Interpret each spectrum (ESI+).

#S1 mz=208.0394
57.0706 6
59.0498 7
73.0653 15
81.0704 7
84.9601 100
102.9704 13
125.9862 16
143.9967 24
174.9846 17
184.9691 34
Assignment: Likely inorganic or metal-containing ion. A better scan would help confirm this. (p = 0.78). It comes off at 146 s.

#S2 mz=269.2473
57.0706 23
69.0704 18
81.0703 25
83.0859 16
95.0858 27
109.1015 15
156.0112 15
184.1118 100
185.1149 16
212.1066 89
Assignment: Ion formula C17H33O2+; adduct and structure open. It comes off at 146 s.

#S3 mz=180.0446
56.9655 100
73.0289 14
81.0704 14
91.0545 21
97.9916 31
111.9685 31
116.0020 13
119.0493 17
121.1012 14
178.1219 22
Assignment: Low-mass fragments fit 73.0289 C3H5O2+. It comes off at 147 s.

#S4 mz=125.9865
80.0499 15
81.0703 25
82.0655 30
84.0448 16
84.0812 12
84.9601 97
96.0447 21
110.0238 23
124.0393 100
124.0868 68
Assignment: Not annotated. It comes off at 147 s.

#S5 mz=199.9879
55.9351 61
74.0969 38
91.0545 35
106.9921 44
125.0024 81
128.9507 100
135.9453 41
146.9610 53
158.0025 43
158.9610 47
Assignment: Likely inorganic or metal-containing ion. (p = 0.80). It comes off at 147 s.

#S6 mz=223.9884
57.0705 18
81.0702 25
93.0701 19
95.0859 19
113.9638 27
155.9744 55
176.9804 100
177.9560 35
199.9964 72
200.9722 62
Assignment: Likely inorganic or metal-containing ion. A better scan would help confirm this. (p = 0.78). It comes off at 148 s.

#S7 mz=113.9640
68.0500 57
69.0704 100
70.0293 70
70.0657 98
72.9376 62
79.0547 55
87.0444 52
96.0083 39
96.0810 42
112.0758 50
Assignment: Probably not a sample metabolite as such: iron adduct ion, FeC2H4NO+. A better scan would help confirm this. (p = 0.95). It comes off at 149 s.

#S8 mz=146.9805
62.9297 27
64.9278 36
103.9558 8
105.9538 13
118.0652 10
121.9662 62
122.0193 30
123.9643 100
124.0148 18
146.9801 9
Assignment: Likely inorganic or metal-containing ion. A better scan would help confirm this. (p = 0.78). It comes off at 149 s.

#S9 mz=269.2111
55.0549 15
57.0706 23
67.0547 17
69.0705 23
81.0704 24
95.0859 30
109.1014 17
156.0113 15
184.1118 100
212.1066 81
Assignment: Ion formula C16H29O3+; adduct and structure open. It comes off at 149 s.

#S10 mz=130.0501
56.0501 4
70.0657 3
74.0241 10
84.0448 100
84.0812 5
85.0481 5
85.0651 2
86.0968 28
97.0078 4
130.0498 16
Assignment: Likely Pyroglutamic acid, O=C1CCC(C(=O)O)N1 or a close isomer (C5H7NO3, [M+H]+). Likely class: Carboxylic acids and derivatives. (p = 0.76). It comes off at 150 s.
Candidates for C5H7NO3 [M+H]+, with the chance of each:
  Pyroglutamic acid, O=C1CCC(C(=O)O)N1 38%
  4-hydroxy-2,3-dihydro-1H-pyrrole-2-carboxylic acid, O=C(O)C1CC(O)=CN1 3%
  none of these 59%
Fragment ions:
  74.0241: C2H4NO2+ loss of C3H4O
  84.0448: C4H6NO+ loss of CH2O2
  130.0498: precursor

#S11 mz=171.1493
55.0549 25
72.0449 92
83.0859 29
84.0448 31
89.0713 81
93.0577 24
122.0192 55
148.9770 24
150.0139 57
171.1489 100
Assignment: Ion formula probably C9H19N2O+. It comes off at 150 s.

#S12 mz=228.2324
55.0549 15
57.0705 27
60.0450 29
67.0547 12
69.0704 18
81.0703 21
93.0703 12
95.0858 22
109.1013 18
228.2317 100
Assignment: Likely formula C14H29NO ([M+H]+, ion C14H30NO+). (p = 0.78). It comes off at 150 s.
Fragment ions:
  55.0549: C4H7+
  57.0705: C4H9+
  60.0450: C2H6NO+
  67.0547: C5H7+
  69.0704: C5H9+
  81.0703: C6H9+
  93.0703: C7H9+
  95.0858: C7H11+
  109.1013: C8H13+
  228.2317: precursor

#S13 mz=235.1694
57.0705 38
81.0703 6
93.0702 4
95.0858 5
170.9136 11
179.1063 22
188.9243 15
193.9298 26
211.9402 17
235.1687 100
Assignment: Likely formula C15H22O2 ([M+H]+, ion C15H23O2+). (p = 0.83). It comes off at 150 s.
Candidates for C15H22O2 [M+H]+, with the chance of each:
  3,5-Ditert-butyl-4-hydroxybenzaldehyde, CC(C)(C)c1cc(C=O)cc(C(C)(C)C)c1O 17%
  3,5-Di-tert-butylsalicylaldehyde, CC(C)(C)c1cc(C=O)c(O)c(C(C)(C)C)c1 13%
  3,5-Di-tert-butylbenzoic acid, CC(C)(C)c1cc(C(=O)O)cc(C(C)(C)C)c1 6%
  none of these 64%
Fragment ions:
  57.0705: C4H9+
  81.0703: C6H9+
  93.0702: C7H9+
  95.0858: C7H11+
  179.1063: C11H15O2+ loss of C4H8
  235.1687: precursor

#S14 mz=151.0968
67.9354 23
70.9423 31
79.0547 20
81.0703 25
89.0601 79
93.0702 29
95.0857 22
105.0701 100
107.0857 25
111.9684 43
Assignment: Ion formula probably C6H15O4+. A better scan would help confirm this. Much of the strong signal is not assigned to this ion. It comes off at 151 s.

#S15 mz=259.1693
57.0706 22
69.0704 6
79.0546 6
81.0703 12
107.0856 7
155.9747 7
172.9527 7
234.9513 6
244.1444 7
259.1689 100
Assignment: Ion formula probably C17H23O2+. (p = 0.83). It comes off at 151 s.
Fragment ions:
  57.0706: C4H9+
  69.0704: C5H9+
  79.0546: C6H7+
  81.0703: C6H9+
  107.0856: C8H11+
  259.1689: precursor

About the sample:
Instrument: Q Exactive Plus
Preparation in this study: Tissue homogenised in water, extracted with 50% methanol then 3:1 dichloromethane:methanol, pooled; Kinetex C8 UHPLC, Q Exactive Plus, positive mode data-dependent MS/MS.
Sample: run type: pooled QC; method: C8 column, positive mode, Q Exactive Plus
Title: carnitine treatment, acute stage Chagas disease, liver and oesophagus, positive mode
